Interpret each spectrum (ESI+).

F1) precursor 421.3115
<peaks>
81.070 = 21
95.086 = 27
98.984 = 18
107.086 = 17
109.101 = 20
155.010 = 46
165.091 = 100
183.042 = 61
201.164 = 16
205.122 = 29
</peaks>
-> By mass alone: 109.101 C8H13+, 107.086 C8H11+, 95.086 C7H11+, 81.070 C6H9+. Eluted at 5.5 min.

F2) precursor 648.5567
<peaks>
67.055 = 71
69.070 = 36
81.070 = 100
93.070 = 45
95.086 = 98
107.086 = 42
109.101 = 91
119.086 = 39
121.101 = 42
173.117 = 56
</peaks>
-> Ion formula probably C40H74NO5+. Eluted at 5.8 min.
Assigned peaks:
- 67.055 = C5H7+
- 69.070 = C5H9+
- 81.070 = C6H9+
- 93.070 = C7H9+
- 95.086 = C7H11+
- 107.086 = C8H11+
- 109.101 = C8H13+
- 119.086 = C9H11+
- 173.117 = C9H17O3+

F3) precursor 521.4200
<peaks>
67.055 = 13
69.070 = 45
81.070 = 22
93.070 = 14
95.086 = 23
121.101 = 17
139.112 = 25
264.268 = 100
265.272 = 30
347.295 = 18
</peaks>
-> Composition C32H57O5+; not identified further. Eluted at 5.6 min.
Assigned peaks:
- 67.055 = C5H7+
- 69.070 = C5H9+
- 81.070 = C6H9+
- 93.070 = C7H9+
- 95.086 = C7H11+
- 139.112 = C9H15O+
- 347.295 = C23H39O2+ loss of C9H18O3

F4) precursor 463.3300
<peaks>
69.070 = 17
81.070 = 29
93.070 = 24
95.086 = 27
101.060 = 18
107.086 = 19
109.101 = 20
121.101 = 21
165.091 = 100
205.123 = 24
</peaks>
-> Ion formula probably C28H44N2NaO2+. Another ion of the same compound would help confirm this. Eluted at 5.6 min.
Assigned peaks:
- 69.070 = C5H9+
- 81.070 = C6H9+
- 93.070 = C7H9+
- 95.086 = C7H11+
- 101.060 = C5H9O2+
- 107.086 = C8H11+
- 109.101 = C8H13+
- 165.091 = C10H13O2+
- 205.123 = C13H17O2+

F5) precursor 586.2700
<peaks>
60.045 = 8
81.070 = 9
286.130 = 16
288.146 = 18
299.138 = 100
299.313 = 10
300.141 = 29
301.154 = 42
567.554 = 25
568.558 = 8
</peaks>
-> By mass alone: 81.070 C6H9+, 60.045 C2H6NO+. Eluted at 6.0 min.

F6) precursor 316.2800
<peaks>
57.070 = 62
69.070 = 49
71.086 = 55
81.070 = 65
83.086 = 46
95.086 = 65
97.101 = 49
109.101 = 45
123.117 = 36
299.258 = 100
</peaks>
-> By mass alone: 109.101 C8H13+, 97.101 C7H13+, 95.086 C7H11+, 83.086 C6H11+, 81.070 C6H9+, 71.086 C5H11+, 69.070 C5H9+, 57.070 C4H9+. Eluted at 5.5 min.

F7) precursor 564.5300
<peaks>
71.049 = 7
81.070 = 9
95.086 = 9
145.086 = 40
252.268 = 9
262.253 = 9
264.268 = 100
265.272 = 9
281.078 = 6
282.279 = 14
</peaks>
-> C36H70NO3+; most likely C36H69NO3 as [M+H]+. No structure assigned. Class: Sphingolipids. Eluted at 5.7 min.
Assigned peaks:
- 71.049 = C4H7O+
- 81.070 = C6H9+
- 95.086 = C7H11+
- 145.086 = C7H13O3+
- 252.268 = C17H34N+
- 262.253 = C18H32N+
- 264.268 = C18H34N+
- 282.279 = C18H36NO+

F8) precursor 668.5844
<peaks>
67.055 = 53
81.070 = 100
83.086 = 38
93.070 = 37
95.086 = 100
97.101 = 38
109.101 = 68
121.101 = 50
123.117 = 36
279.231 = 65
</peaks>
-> Formula candidates: C40H78NO6+ (score 0.53, explains 100%). Top candidate: [M+NH4]+ of C40H74O6. Under C40H78NO6+: fragment formulas: 279.231 C18H31O2+, 123.117 C9H15+, 109.101 C8H13+, 97.101 C7H13+, 95.086 C7H11+, 93.070 C7H9+, 83.086 C6H11+, 81.070 C6H9+, 67.055 C5H7+. Eluted at 5.9 min.

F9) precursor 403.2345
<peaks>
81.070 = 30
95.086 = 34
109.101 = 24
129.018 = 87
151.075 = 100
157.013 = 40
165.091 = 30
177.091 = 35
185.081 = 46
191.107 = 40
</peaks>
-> By mass alone: 109.101 C8H13+, 95.086 C7H11+, 81.070 C6H9+. Eluted at 5.5 min.

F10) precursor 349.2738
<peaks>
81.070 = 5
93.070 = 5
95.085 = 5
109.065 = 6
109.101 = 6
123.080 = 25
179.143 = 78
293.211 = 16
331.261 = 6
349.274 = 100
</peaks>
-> [M+H]+ of C22H36O3; a weak lead is 12,15-Epoxy-13,14-dimethyleicosa-10,12,14-trienoic acid, CCCCCc1oc(C=CCCCCCCCCC(=O)O)c(C)c1C or something close to it. Class: Fatty Acyls. Eluted at 6.1 min.
Chance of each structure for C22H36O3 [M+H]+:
- 12,15-Epoxy-13,14-dimethyleicosa-10,12,14-trienoic acid, CCCCCc1oc(C=CCCCCCCCCC(=O)O)c(C)c1C, p=54%
- not listed, p=46%
Assigned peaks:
- 81.070 = C6H9+
- 93.070 = C7H9+
- 95.085 = C7H11+
- 109.065 = C7H9O+
- 109.101 = C8H13+
- 123.080 = C8H11O+
- 179.143 = C12H19O+ loss of C10H18O2
- 293.211 = C18H29O3+ loss of C4H8
- 331.261 = C22H35O2+ loss of H2O
- 349.274 = C22H37O3+ precursor

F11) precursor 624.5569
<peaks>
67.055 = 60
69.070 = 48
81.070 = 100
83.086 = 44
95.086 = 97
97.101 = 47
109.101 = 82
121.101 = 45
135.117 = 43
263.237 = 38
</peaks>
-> Ion formula probably C38H74NO5+. Eluted at 6.1 min.
Assigned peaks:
- 67.055 = C5H7+
- 69.070 = C5H9+
- 81.070 = C6H9+
- 83.086 = C6H11+
- 95.086 = C7H11+
- 97.101 = C7H13+
- 109.101 = C8H13+
- 263.237 = C18H31O+

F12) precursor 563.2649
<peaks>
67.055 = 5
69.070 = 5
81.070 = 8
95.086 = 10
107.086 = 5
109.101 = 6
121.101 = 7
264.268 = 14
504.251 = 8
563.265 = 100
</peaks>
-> Formula candidates: C21H43N2O15+ (score 0.29, explains 100%). By mass alone: 109.101 C8H13+, 107.086 C8H11+, 95.086 C7H11+, 81.070 C6H9+, 69.070 C5H9+, 67.055 C5H7+. Eluted at 5.9 min.

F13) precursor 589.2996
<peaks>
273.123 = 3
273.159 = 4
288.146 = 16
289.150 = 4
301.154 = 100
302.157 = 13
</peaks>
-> [M+H]+ of C33H40N4O6; a weak lead is CCC1=C(C)C(=O)NC1=Cc1[nH]c(Cc2[nH]c(CC3=NC(=O)C(C)=C3CC)c(CCC(=O)O)c2C)c(C)c1CCC(=O)O or something close to it. Class: Tetrapyrroles and derivatives. Eluted at 6.1 min.
Chance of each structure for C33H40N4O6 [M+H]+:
- CCC1=C(C)C(=Cc2[nH]c(Cc3[nH]c(C=C4NC(=O)C(CC)=C4C)c(C)c3CCC(=O)O)c(CCC(=O)O)c2C)NC1=O, p=25%
- CCC1=C(C)C(=Cc2[nH]c(Cc3[nH]c(C=C4NC(=O)C(C)=C4CC)c(C)c3CCC(=O)O)c(CCC(=O)O)c2C)NC1=O, p=20%
- CCC1=C(C)C(=O)N=C1Cc1[nH]c(Cc2[nH]c(CC3=NC(=O)C(C)=C3CC)c(C)c2CCC(=O)O)c(CCC(=O)O)c1C, p=6%
- CCC1=C(C)C(=O)NC1=Cc1[nH]c(Cc2[nH]c(CC3=NC(=O)C(C)=C3CC)c(CCC(=O)O)c2C)c(C)c1CCC(=O)O, p=4%
- not listed, p=45%
Assigned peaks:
- 288.146 = C16H20N2O3+•
- 301.154 = C17H21N2O3+

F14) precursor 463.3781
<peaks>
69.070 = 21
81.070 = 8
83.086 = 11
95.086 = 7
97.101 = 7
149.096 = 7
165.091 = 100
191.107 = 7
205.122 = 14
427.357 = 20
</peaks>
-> [M+H]+ of C29H50O4; a weak lead is Cc1c(C)c2c(c(C)c1O)CCC(C)(CCCC(C)CCCC(C)(O)CCCC(C)(C)O)O2 or something close to it. Class: Prenol lipids. Eluted at 5.7 min.
Chance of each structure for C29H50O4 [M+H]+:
- Cc1c(C)c2c(c(C)c1O)CCC(C)(CCCC(C)CCCC(C)(O)CCCC(C)(C)O)O2, p=15%
- Cc1c(C)c2c(c(C)c1O)CCC(C)(CCCC(C)CC(O)CC(C)CCCC(C)(C)O)O2, p=5%
- not listed, p=80%
Assigned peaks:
- 69.070 = C5H9+
- 81.070 = C6H9+
- 83.086 = C6H11+
- 95.086 = C7H11+
- 97.101 = C7H13+
- 149.096 = C10H13O+
- 165.091 = C10H13O2+
- 191.107 = C12H15O2+
- 205.122 = C13H17O2+
- 427.357 = C29H47O2+ loss of 2 H2O

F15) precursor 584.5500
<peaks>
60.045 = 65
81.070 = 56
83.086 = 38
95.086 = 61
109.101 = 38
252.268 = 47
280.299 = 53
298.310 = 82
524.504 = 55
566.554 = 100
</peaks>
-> By mass alone: 109.101 C8H13+, 95.086 C7H11+, 83.086 C6H11+, 81.070 C6H9+, 60.045 C2H6NO+. Eluted at 5.8 min.

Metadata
Source: Homo sapiens
MS platform: Q Exactive
Extract: ethanol-water (9:1)
Clinical group: healthy
Material: feces
Method: C18 positive ESI, Q Exactive
Study: Amerindians UrbanizationGradient
